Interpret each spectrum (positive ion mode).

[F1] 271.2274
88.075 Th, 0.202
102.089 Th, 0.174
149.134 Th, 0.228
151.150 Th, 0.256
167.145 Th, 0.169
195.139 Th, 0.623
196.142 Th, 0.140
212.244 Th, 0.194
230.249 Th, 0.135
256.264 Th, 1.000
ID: No annotation. Observed at 6.0 min.

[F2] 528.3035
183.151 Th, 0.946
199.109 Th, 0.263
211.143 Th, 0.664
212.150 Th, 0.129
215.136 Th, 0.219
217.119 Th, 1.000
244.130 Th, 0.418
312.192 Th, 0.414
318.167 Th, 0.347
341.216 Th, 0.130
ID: Likely formula C24H41N5O8 ([M+H]+, ion C24H42N5O8+). Likely class: Polypeptides. (p = 0.90). Observed at 1.9 min.
Fragment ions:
m/z 312.192 C15H26N3O4+
m/z 217.119 C9H17N2O4+
m/z 212.150 C9H18N5O+
m/z 211.143 C11H19N2O2+
m/z 199.109 C9H15N2O3+

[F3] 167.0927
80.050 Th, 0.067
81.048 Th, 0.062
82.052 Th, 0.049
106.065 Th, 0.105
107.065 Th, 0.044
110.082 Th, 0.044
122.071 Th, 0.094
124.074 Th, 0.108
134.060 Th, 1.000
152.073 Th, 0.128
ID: Ion formula probably C7H11N4O+. This spectrum alone may not be enough to confirm it. Much of the strong signal is not assigned to this ion. Observed at 0.3 min.

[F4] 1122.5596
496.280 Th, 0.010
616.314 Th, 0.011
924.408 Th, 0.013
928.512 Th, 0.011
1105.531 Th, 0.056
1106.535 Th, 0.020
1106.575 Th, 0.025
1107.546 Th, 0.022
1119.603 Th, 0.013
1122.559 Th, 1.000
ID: Ion formula probably C55H77N11NaO13+. This ion alone may not settle the call. (p = 0.79). Observed at 4.7 min.
Fragment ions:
m/z 1122.559 C55H77N11NaO13+ (precursor)
m/z 1105.531 C55H74N10NaO13+

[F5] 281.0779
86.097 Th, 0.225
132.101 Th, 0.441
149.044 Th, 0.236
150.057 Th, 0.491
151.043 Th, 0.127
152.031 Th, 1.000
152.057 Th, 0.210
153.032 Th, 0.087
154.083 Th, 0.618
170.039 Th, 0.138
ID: Fragments with one fitting formula: 86.097 C5H12N+. Observed at 0.4 min.

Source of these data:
Source: Staphylococcus aureus
Mass spectrometer: impact
Sample: method: positive polarity, MS2; time: 3.0 h; medium: RPMI + 10% LB; strain: TCH1516
Project: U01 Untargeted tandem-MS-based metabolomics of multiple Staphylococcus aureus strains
